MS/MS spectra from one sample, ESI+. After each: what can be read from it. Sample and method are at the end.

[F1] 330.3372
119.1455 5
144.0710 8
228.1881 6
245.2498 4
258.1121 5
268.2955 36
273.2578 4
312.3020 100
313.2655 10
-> The ion is C20H44NO2+. RT = 22.6 min

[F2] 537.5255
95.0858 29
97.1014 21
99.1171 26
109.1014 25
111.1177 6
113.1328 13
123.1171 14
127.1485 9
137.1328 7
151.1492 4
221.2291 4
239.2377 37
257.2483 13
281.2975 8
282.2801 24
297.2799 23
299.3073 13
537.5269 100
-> Small ions: 137.1328 C10H17+, 127.1485 C9H19+, 123.1171 C9H15+, 113.1328 C8H17+, 109.1014 C8H13+, 99.1171 C7H15+, 97.1014 C7H13+, 95.0858 C7H11+. Candidate ion formulas, none certain: C35H69O3+ (67% of fragment height). RT = 22.7 min

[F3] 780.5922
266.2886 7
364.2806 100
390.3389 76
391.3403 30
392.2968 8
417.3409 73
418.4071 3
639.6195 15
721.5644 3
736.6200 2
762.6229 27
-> Best ion formula, uncertain: C45H83NO7P+. RT = 22.7 min

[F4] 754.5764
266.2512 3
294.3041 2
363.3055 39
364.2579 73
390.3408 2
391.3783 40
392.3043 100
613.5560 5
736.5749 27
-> Best ion formula, uncertain: C43H81NO7P+. A better scan would help confirm this. RT = 22.7 min

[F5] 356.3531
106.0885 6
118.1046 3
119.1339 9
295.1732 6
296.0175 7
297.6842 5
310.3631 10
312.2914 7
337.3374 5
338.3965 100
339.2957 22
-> The ion is C22H46NO2+. Some main peaks are unassigned, so the spectrum may be mixed. RT = 22.8 min

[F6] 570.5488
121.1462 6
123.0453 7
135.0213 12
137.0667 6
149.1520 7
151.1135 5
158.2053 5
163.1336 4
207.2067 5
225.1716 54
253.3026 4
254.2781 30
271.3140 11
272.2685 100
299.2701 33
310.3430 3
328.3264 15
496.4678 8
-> Best ion formula, uncertain: C35H72NO4+. A better scan would help confirm this. RT = 22.8 min

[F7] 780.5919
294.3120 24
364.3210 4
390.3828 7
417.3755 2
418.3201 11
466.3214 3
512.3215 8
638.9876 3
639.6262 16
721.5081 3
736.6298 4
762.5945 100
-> Best ion formula, uncertain: C45H83NO7P+. A better scan would help confirm this. Some main peaks are unassigned, so the spectrum may be mixed. RT = 22.9 min

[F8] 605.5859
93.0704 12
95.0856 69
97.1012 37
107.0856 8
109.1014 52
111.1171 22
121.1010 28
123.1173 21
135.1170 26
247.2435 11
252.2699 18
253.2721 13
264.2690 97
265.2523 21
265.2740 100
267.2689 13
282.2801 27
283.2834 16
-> Small ions: 135.1170 C10H15+, 123.1173 C9H15+, 121.1010 C9H13+, 111.1171 C8H15+, 109.1014 C8H13+, 107.0856 C8H11+, 97.1012 C7H13+, 95.0856 C7H11+, 93.0704 C7H9+. RT = 23.0 min

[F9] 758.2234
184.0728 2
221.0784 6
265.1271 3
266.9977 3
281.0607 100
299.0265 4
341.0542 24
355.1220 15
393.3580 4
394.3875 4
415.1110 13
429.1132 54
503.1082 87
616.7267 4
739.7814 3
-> Reads as siloxane background ion. A better scan would help confirm this. RT = 23.0 min

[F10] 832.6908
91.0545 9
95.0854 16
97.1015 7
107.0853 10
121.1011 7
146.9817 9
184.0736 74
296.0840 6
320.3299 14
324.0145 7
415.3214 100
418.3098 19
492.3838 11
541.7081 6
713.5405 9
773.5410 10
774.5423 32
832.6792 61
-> Small ions: 121.1011 C9H13+, 107.0853 C8H11+, 97.1015 C7H13+, 95.0854 C7H11+, 91.0545 C7H7+. RT = 23.0 min

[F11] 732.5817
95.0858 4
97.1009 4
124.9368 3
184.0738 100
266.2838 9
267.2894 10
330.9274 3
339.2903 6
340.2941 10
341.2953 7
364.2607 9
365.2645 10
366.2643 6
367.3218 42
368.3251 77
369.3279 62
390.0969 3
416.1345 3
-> Best ion formula, uncertain: C41H81NO7P+. The selected precursor is its M+2 isotope peak. RT = 23.1 min

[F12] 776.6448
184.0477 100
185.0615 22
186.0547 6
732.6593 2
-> Best ion formula, uncertain: C44H89NO7P+. The selected precursor is its M+2 isotope peak. RT = 23.2 min

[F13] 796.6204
146.9821 70 C2H5NaO4P+
265.2535 2
591.5721 54
613.5540 25 C39H74NaO3+ loss of C5H14NO4P
737.5468 100 C41H79NaO7P+ loss of C3H9N
-> Best ion formula, uncertain: C44H88NNaO7P+. RT = 23.2 min

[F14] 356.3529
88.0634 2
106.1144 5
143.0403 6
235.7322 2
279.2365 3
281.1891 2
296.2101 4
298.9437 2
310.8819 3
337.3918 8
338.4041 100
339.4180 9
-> The ion is C22H46NO2+. Some main peaks are unassigned, so the spectrum may be mixed. RT = 23.2 min

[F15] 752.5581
95.0857 10 C7H11+
97.0650 8 C6H9O+
97.1014 7 C7H13+
109.1014 7 C8H13+
120.9664 59
121.1014 10 C9H13+
135.1172 9 C10H15+
145.9981 14 C2H6NNaO3P+
164.0087 100 C2H8NNaO4P+
250.2537 7 C17H32N+
265.2534 7 C18H33O+
279.2690 8 C19H35O+
307.3002 33 C21H39O+
441.2386 25 C21H39NaO6P+
589.5568 33 C39H73O3+ loss of C2H7NNaO4P
611.5387 26 C39H72NaO3+ loss of C2H8NO4P
709.5159 95 C39H75NaO7P+ loss of C2H5N
752.5566 15 precursor
-> Likely formula C41H80NO7P ([M+Na]+, ion C41H80NNaO7P+). Likely class: Glycerophospholipids. A better scan would help confirm this. RT = 23.3 min

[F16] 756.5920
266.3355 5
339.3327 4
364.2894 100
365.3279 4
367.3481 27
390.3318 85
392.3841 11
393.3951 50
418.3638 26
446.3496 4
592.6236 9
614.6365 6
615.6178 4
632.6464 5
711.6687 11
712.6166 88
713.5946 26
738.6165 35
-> Best ion formula, uncertain: C43H83NO7P+. A better scan would help confirm this. RT = 23.3 min

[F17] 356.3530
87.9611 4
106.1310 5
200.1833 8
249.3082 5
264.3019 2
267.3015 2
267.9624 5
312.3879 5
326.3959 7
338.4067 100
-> The ion is C22H46NO2+. Some main peaks are unassigned, so the spectrum may be mixed. RT = 23.3 min

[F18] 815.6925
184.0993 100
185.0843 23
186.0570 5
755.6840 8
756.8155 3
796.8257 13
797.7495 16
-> Best ion formula, uncertain: C47H94N2O6P+. The selected precursor is its M+2 isotope peak. RT = 23.4 min

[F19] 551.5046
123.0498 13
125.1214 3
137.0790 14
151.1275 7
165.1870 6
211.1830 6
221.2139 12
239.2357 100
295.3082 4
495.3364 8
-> The ion is C35H67O4+. A better scan would help confirm this. RT = 23.4 min

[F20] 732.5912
95.0851 5 C7H11+
99.1169 8 C7H15+
109.1008 4 C8H13+
111.1167 4 C8H15+
113.1322 6 C8H17+
127.1474 2
141.1638 3
184.0736 100 C5H15NO4P+
265.2526 7 C18H33O+
308.2951 13 C20H38NO+
336.3274 3
339.2883 5
340.2916 7
368.3230 4
369.3281 4
425.3029 4
552.2783 2
591.5721 96 C39H75O3+ loss of C2H8NO4P
-> Best ion formula, uncertain: C41H83NO7P+. RT = 23.4 min

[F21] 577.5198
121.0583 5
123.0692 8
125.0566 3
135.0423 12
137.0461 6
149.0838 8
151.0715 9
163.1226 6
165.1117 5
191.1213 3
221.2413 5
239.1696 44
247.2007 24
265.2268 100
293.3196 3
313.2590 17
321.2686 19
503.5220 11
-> The ion is C37H69O4+. A better scan would help confirm this. Some main peaks are unassigned, so the spectrum may be mixed. RT = 23.4 min

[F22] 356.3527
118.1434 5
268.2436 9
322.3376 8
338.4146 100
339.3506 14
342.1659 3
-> Best ion formula, uncertain: C22H46NO2+. Some main peaks are unassigned, so the spectrum may be mixed. RT = 23.5 min

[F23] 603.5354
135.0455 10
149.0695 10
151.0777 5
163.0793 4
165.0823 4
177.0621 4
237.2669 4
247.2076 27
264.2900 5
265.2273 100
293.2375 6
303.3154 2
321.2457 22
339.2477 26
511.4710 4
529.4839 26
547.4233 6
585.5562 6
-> Best ion formula, uncertain: C39H71O4+. A better scan would help confirm this. Some main peaks are unassigned, so the spectrum may be mixed. RT = 23.5 min

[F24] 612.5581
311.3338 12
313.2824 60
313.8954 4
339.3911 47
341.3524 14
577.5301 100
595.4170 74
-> Best ion formula, uncertain: C37H74NO5+. RT = 23.5 min

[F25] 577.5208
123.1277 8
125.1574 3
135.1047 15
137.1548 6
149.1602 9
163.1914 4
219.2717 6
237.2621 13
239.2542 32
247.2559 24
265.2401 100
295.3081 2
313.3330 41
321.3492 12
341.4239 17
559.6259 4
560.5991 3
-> Best ion formula, uncertain: C37H69O4+. A better scan would help confirm this. Some main peaks are unassigned, so the spectrum may be mixed. RT = 23.6 min

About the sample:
Source: Homo sapiens
MS platform: LTQ Orbitrap Velos
This injection: time: 48 h; strain: HEK293T; treatment: viral protein NSP4 plasmid; material: cells
Study: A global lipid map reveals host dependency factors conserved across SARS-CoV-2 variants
